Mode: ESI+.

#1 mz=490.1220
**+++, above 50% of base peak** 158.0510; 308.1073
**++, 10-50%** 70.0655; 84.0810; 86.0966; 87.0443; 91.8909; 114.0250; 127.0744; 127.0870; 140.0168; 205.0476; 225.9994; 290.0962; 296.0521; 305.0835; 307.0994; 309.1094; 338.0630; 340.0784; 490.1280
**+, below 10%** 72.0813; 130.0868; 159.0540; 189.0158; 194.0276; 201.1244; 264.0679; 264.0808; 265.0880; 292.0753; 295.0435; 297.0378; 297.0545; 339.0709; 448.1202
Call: Low-mass fragments fit 130.0868 C6H12NO2+, 127.0870 C6H11N2O+, 87.0443 C4H7O2+, 86.0966 C5H12N+, 84.0810 C5H10N+, 72.0813 C4H10N+, 70.0655 C4H8N+. Often a marker: 86.0966 (leucine or isoleucine immonium); isomers are possible. Formula candidates: C21H24N5O5S2+ 0.14. Retention 2.5 min.

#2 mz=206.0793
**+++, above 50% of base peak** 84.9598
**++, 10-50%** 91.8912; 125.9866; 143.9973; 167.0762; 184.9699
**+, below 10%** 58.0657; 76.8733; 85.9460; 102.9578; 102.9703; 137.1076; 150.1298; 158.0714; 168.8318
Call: Best ion formula, uncertain: C9H13NNaO3+. Another ion of the same compound would help confirm this. Much of the strong signal is not assigned to this ion. Retention 2.5 min.

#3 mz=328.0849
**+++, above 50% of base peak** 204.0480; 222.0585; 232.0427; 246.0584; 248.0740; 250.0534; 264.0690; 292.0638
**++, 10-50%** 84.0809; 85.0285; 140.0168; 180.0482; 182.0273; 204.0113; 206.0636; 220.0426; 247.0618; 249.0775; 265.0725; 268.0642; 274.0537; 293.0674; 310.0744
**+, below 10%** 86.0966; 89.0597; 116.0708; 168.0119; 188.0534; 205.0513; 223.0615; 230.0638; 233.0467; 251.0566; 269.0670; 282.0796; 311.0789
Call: Best ion formula, uncertain: C14H18NO6S+. Confidence 0.61. Retention 2.6 min.
Peaks: 310.0744 C14H16NO5S+ | 292.0638 C14H14NO4S+ | 282.0796 C13H16NO4S+ | 274.0537 C14H12NO3S+ | 268.0642 C12H14NO4S+ | 264.0690 C13H14NO3S+ | 250.0534 C12H12NO3S+ | 248.0740 C13H14NO2S+ | 246.0584 C13H12NO2S+ | 232.0427 C12H10NO2S+ | 230.0638 C13H12NOS+ | 222.0585 C11H12NO2S+ | 220.0426 C11H10NO2S+ | 206.0636 C11H12NOS+ | 204.0480 C11H10NOS+ | 188.0534 C11H10NS+ | 182.0273 C8H8NO2S+ | 180.0482 C9H10NOS+ | 168.0119 C7H6NO2S+ | 140.0168 C6H6NOS+ | 116.0708 C5H10NO2+ | 89.0597 C4H9O2+ | 86.0966 C5H12N+ | 85.0285 C4H5O2+ | 84.0809 C5H10N+

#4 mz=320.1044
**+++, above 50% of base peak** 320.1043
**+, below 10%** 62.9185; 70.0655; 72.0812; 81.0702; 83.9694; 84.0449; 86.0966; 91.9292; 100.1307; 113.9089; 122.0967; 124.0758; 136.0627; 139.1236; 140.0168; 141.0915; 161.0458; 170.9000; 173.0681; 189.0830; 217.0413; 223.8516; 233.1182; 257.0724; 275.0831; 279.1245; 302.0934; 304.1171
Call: Best ion formula, uncertain: C15H15FN3O4+. Confidence 0.60. Retention 2.8 min.
Peaks: 320.1043 C15H15FN3O4+ precursor | 302.0934 C15H13FN3O3+ | 275.0831 C14H12FN2O3+ | 257.0724 C14H10FN2O2+ | 217.0413 C11H6FN2O2+ | 189.0830 C11H10FN2+ | 136.0627 C7H8N2O+• | 124.0758 C7H10NO+ | 122.0967 C8H12N+ | 84.0449 C4H6NO+ | 81.0702 C6H9+ | 72.0812 C4H10N+ | 70.0655 C4H8N+

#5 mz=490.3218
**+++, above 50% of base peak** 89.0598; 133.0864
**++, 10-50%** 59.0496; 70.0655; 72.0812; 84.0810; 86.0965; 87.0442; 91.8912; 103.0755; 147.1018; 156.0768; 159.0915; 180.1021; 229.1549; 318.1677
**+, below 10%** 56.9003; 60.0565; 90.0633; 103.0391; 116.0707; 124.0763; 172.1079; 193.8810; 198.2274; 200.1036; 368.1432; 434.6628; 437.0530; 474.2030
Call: Low-mass fragments fit 172.1079 C7H14N3O2+, 159.0915 C10H11N2+, 156.0768 C6H10N3O2+, 147.1018 C7H15O3+, 133.0864 C6H13O3+, 124.0763 C7H10NO+, 116.0707 C5H10NO2+, 103.0755 C5H11O2+, 103.0391 C4H7O3+, 89.0598 C4H9O2+, 87.0442 C4H7O2+, 86.0965 C5H12N+, 84.0810 C5H10N+, 72.0812 C4H10N+, 70.0655 C4H8N+, 59.0496 C3H7O+. Often a marker: 159.0915 (tryptophan immonium), 133.0864 (polyethylene glycol unit), 89.0598 (polyethylene glycol unit); isomers are possible. Retention 2.8 min.

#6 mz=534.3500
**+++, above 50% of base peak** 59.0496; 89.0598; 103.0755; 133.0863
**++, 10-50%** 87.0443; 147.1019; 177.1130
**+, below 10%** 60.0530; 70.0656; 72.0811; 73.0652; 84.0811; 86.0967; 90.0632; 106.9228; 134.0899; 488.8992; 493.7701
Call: [M+NH4]+ of C23H48O12, probably COCCOCCOCCOCCOCCOCCOCCOCCOCCOCCOCCO. Class: Organooxygen compounds. Confidence 0.71. Retention 2.9 min.
Peaks: 177.1130 C8H17O4+ | 147.1019 C7H15O3+ | 133.0863 C6H13O3+ | 103.0755 C5H11O2+ | 89.0598 C4H9O2+ | 87.0443 C4H7O2+ | 73.0652 C4H9O+ | 59.0496 C3H7O+
Chance of each structure for C23H48O12 [M+NH4]+: COCCOCCOCCOCCOCCOCCOCCOCCOCCOCCOCCO (0.71) | none of these (0.29)

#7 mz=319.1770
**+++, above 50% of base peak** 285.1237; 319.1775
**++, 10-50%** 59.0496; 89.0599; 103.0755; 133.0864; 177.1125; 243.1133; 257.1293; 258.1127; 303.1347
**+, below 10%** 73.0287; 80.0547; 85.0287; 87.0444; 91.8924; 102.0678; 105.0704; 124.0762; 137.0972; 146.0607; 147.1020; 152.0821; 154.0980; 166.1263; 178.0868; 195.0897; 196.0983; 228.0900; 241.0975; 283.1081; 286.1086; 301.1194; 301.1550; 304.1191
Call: Low-mass fragments fit 154.0980 C7H12N3O+, 152.0821 C7H10N3O+, 147.1020 C7H15O3+, 133.0864 C6H13O3+, 124.0762 C7H10NO+, 103.0755 C5H11O2+, 89.0599 C4H9O2+, 87.0444 C4H7O2+, 85.0287 C4H5O2+, 73.0287 C3H5O2+, 59.0496 C3H7O+. Often a marker: 133.0864 (polyethylene glycol unit), 89.0599 (polyethylene glycol unit); isomers are possible. Retention 3.0 min.

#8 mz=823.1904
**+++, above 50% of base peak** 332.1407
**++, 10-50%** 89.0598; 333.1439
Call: Best ion formula, uncertain: C34H37F2N6O12S2+. Confidence 0.75. Retention 3.0 min.
Peaks: 89.0598 C4H9O2+
Chance of each structure for C17H18FN3O6S [2M+H]+: sulfociprofloxacin, O=C(O)c1cn(C2CC2)c2cc(N3CCN(S(=O)(=O)O)CC3)c(F)cc2c1=O (0.30) | none of these (0.70)

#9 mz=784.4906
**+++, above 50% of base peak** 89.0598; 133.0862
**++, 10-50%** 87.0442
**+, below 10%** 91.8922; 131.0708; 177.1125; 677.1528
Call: [M+NH4]+ of C34H70O18, probably HO-PEG17-OH, OCCOCCOCCOCCOCCOCCOCCOCCOCCOCCOCCOCCOCCOCCOCCOCCOCCO. Class: Organooxygen compounds. Confidence 0.86. Retention 3.0 min.
Peaks: 177.1125 C8H17O4+ | 133.0862 C6H13O3+ | 131.0708 C6H11O3+ | 89.0598 C4H9O2+ | 87.0442 C4H7O2+
Chance of each structure for C34H70O18 [M+NH4]+: HO-PEG17-OH, OCCOCCOCCOCCOCCOCCOCCOCCOCCOCCOCCOCCOCCOCCOCCOCCOCCO (0.86) | none of these (0.14)

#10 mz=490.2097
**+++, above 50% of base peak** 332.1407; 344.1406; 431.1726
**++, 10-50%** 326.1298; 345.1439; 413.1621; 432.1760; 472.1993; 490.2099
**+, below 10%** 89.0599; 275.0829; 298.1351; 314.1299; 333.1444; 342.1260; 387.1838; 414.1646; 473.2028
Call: Neutral losses: H2O to 472.1993. Retention 3.0 min.

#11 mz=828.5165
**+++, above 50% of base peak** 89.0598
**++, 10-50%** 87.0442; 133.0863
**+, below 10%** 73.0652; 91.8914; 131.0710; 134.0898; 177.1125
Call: Tentatively OCCOCCOCCOCCOCCOCCOCCOCCOCCOCCOCCOCCOCCOCCOCCOCCOCCOCCO (C36H74O19, [M+NH4]+). Class: Organooxygen compounds. Confidence 0.70. Retention 3.0 min.
Peaks: 177.1125 C8H17O4+ | 133.0863 C6H13O3+ | 131.0710 C6H11O3+ | 89.0598 C4H9O2+ | 87.0442 C4H7O2+ | 73.0652 C4H9O+
Chance of each structure for C36H74O19 [M+NH4]+: OCCOCCOCCOCCOCCOCCOCCOCCOCCOCCOCCOCCOCCOCCOCCOCCOCCOCCO (0.70) | none of these (0.30)

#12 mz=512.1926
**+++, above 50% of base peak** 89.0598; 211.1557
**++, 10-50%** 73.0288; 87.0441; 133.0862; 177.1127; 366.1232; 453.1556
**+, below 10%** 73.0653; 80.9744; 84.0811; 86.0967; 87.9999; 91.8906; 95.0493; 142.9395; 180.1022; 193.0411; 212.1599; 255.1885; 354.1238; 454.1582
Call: Low-mass fragments fit 133.0862 C6H13O3+, 95.0493 C6H7O+, 89.0598 C4H9O2+, 87.0441 C4H7O2+, 86.0967 C5H12N+, 84.0811 C5H10N+, 73.0653 C4H9O+, 73.0288 C3H5O2+. Often a marker: 133.0862 (polyethylene glycol unit), 89.0598 (polyethylene glycol unit); isomers are possible. Retention 3.0 min.

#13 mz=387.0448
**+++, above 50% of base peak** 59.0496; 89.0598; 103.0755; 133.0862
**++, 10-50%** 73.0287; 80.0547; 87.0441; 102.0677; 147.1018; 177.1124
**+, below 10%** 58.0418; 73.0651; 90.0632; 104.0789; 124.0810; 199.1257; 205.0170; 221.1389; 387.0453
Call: C16H16N2NaO4S2+; most likely C16H16N2O4S2 as [M+Na]+. No structure assigned. Class: Benzene and substituted derivatives. Another ion of the same compound would help confirm this. Confidence 0.85. Retention 3.1 min.
Peaks: 387.0453 C16H16N2NaO4S2+ precursor | 103.0755 C5H11O2+ | 87.0441 C4H7O2+ | 73.0651 C4H9O+ | 73.0287 C3H5O2+ | 59.0496 C3H7O+

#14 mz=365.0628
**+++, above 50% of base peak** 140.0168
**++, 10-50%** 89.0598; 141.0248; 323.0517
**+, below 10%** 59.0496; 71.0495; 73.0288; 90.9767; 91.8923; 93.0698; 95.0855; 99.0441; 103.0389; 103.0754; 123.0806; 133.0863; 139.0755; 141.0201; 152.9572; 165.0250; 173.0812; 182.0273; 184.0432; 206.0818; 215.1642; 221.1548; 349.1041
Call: Best ion formula, uncertain: C16H17N2O4S2+. Confidence 0.58. Retention 3.1 min.
Peaks: 323.0517 C14H15N2O3S2+ | 206.0818 C11H12NO3+ | 184.0432 C8H10NO2S+ | 182.0273 C8H8NO2S+ | 173.0812 C8H13O4+ | 141.0248 C6H7NOS+• | 140.0168 C6H6NOS+ | 139.0755 C8H11O2+ | 123.0806 C8H11O+ | 103.0754 C5H11O2+ | 103.0389 C4H7O3+ | 99.0441 C5H7O2+ | 95.0855 C7H11+ | 93.0698 C7H9+ | 73.0288 C3H5O2+ | 71.0495 C4H7O+ | 59.0496 C3H7O+
Chance of each structure for C16H16N2O4S2 [M+H]+: CC(=O)Nc1ccc(O)c(SSc2cc(NC(C)=O)ccc2O)c1 (0.38) | none of these (0.62)

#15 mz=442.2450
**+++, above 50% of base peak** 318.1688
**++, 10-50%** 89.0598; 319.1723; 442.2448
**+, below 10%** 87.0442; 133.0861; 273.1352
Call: Formula candidates: C23H40NO3S2+ 0.77; C22H36NO8+ 0.11. If right, neutral C23H39NO3S2, [M+H]+. Assuming C23H40NO3S2+: main product ions: 273.1352 C14H25OS2+, 87.0442 C4H7O2+. Retention 3.1 min.

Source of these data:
Organism or sample type: Homo sapiens
Instrument: Q Exactive
Preparation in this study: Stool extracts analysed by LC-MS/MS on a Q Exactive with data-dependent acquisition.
Study design: The design supports comparisons over treatment time and between disease groups.
Run details: clinical group: Crohn's disease; time: week 2; material: feces
Study: Untargeted Metabolomics Samples UCSD
Tags: untargeted metabolomics, LCMS
